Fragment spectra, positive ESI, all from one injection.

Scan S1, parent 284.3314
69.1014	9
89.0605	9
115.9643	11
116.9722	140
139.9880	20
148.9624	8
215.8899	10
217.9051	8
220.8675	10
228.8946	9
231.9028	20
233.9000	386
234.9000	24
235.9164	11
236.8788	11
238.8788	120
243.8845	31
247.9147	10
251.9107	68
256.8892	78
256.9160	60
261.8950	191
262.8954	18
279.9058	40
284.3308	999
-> Likely inorganic or metal-containing ion. RT = 427 s

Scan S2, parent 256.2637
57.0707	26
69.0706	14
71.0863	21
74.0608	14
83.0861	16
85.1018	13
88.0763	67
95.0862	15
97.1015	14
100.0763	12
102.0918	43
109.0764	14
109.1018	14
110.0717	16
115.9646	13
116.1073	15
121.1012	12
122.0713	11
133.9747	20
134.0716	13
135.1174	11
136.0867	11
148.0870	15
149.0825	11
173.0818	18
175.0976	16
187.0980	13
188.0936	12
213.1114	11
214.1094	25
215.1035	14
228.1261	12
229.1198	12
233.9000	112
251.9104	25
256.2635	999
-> Ion formula C16H34NO+; adduct and structure open. RT = 427 s

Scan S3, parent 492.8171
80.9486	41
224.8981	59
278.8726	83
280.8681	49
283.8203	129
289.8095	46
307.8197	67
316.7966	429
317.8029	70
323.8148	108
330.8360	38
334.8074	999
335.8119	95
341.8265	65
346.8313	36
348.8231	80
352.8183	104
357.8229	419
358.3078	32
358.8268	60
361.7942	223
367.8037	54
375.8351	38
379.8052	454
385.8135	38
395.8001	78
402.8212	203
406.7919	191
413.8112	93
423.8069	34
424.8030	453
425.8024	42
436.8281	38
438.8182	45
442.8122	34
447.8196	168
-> Likely inorganic or metal-containing ion. RT = 428 s

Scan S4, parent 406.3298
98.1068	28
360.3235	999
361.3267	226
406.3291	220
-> Tentative composition C23H45NNaO3+. RT = 429 s.
Possible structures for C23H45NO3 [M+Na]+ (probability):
  Serinolamide A, CCCCCCCCCCCCCC=CCCC(=O)N(C)C(CO)COC 0.21
  something else 0.79

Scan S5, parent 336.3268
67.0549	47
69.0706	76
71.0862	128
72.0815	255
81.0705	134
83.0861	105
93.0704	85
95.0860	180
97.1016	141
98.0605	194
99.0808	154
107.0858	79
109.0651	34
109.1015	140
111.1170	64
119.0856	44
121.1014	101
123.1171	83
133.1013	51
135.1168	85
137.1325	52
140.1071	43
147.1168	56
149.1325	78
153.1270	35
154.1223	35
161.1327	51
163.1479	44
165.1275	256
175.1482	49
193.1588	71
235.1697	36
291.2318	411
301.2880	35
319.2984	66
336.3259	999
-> Tentative composition C22H42NO+. This scan alone may not settle the call. RT = 430 s

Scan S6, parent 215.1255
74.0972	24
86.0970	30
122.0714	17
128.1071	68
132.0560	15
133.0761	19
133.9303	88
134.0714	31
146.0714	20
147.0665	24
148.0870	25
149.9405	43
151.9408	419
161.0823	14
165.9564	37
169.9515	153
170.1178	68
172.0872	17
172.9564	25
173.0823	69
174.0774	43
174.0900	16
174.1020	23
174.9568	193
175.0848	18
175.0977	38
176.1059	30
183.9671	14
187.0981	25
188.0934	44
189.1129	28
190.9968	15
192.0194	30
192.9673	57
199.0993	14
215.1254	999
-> Fragments with one fitting formula: 170.1178 C9H16NO2+, 148.0870 C8H10N3+, 134.0714 C7H8N3+, 86.0970 C5H12N+. No confident formula. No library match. RT = 431 s

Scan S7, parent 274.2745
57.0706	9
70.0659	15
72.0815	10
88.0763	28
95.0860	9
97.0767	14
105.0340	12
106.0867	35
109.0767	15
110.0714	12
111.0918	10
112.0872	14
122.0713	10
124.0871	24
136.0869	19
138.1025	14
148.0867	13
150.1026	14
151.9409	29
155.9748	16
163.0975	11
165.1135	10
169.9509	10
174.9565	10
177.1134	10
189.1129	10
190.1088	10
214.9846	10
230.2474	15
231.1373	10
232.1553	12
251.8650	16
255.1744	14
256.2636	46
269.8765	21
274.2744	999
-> Neutral losses: H2O to 256.2636. Ion formula C16H36NO2+; adduct and structure open. RT = 431 s

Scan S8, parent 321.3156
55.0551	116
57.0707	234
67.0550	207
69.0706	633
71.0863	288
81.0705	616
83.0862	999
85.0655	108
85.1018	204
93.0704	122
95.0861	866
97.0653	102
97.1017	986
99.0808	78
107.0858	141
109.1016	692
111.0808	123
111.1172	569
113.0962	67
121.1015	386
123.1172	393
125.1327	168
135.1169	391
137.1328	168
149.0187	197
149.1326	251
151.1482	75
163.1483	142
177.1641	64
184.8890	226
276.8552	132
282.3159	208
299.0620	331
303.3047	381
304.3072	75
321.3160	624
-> Ion formula C22H41O+; adduct and structure open. This scan alone may not settle the call. RT = 432 s

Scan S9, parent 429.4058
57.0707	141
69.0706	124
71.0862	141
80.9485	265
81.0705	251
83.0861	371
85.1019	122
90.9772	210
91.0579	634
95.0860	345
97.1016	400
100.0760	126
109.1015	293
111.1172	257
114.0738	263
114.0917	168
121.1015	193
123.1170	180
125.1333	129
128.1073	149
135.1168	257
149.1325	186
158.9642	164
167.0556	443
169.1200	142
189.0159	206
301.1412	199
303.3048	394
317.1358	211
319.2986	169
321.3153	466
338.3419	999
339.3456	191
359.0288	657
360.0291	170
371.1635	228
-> Fragments with one fitting formula: 135.1168 C10H15+, 121.1015 C9H13+, 111.1172 C8H15+, 109.1015 C8H13+, 97.1016 C7H13+, 95.0860 C7H11+, 83.0861 C6H11+, 81.0705 C6H9+. No confident formula. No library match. RT = 433 s

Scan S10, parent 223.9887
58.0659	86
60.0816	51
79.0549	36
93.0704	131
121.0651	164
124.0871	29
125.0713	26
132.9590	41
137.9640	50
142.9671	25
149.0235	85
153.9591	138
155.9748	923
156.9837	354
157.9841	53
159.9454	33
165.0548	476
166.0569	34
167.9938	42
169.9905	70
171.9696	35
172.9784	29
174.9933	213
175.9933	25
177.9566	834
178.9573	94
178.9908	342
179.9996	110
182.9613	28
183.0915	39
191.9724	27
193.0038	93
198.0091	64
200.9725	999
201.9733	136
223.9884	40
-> Likely inorganic or metal-containing ion. This scan alone may not settle the call. RT = 433 s

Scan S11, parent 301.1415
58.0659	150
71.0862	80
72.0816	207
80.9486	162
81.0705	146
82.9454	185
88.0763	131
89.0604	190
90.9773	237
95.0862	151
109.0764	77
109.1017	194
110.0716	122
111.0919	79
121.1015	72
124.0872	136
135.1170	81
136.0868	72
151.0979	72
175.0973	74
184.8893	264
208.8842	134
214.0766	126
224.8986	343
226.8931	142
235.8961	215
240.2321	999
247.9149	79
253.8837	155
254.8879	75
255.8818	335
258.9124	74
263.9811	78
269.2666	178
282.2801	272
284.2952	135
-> Tentative composition C16H22NaO4+. Possibly formed in the source. RT = 434 s

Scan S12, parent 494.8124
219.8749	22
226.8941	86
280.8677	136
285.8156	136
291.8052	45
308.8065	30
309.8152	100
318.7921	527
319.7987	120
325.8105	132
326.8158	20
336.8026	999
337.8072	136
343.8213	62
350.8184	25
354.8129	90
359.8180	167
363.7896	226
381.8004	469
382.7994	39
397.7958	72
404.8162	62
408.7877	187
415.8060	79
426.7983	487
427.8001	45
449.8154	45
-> Likely inorganic or metal-containing ion. RT = 434 s

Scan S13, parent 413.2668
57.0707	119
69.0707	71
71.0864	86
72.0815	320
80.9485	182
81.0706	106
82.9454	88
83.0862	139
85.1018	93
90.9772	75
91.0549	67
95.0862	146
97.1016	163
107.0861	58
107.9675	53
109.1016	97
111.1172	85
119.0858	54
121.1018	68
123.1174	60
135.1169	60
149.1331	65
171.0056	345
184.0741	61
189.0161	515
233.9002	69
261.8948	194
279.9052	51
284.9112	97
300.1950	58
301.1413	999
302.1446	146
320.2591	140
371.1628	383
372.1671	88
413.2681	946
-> Tentatively Diisooctyl phthalate, CC(C)CCCCCOC(=O)c1ccccc1C(=O)OCCCCCC(C)C or a related isomer (C24H38O4, [M+Na]+). Likely class: Benzene and substituted derivatives. RT = 435 s.
Possible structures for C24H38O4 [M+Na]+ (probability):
  Dioctyl Phthalate, CCCCCCCCOC(=O)c1ccccc1C(=O)OCCCCCCCC 0.30
  Diisooctyl phthalate, CC(C)CCCCCOC(=O)c1ccccc1C(=O)OCCCCCC(C)C 0.24
  CCCCCCC(C)OC(=O)c1ccccc1C(=O)OC(C)CCCCCC 0.05
  something else 0.41

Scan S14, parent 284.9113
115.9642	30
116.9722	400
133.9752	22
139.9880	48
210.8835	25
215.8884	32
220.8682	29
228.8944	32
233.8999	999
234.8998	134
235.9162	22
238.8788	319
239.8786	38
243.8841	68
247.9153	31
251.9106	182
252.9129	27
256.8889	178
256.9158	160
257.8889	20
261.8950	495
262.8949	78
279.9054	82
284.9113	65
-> Likely inorganic or metal-containing ion. RT = 435 s

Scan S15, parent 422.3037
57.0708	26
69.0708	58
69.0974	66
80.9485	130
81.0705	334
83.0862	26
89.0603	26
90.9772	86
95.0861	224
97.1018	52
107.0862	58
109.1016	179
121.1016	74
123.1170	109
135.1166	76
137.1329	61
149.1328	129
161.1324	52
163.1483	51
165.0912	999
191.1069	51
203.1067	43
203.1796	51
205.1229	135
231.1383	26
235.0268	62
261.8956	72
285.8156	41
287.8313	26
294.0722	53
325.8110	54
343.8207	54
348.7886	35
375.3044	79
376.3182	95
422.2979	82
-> Fragments with one fitting formula: 149.1328 C11H17+, 137.1329 C10H17+, 135.1166 C10H15+, 123.1170 C9H15+, 121.1016 C9H13+, 109.1016 C8H13+, 95.0861 C7H11+, 81.0705 C6H9+. Tentative formulas, best first: C28H40NO2+ (69% of fragment height). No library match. RT = 436 s

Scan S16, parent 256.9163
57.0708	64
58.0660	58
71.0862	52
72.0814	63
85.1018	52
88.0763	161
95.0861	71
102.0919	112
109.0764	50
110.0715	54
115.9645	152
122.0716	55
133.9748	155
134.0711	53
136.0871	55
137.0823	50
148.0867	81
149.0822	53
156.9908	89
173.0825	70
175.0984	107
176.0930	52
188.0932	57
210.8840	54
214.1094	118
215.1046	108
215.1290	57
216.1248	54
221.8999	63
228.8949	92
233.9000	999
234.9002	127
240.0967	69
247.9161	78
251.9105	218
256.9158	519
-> No confident formula. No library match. RT = 436 s

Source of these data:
Organism or sample type: Mus musculus
Acquired on: Q Exactive Plus
Run details: treatment: untreated control; dose: 0; strain: Neuro-2a; material: cells
Title: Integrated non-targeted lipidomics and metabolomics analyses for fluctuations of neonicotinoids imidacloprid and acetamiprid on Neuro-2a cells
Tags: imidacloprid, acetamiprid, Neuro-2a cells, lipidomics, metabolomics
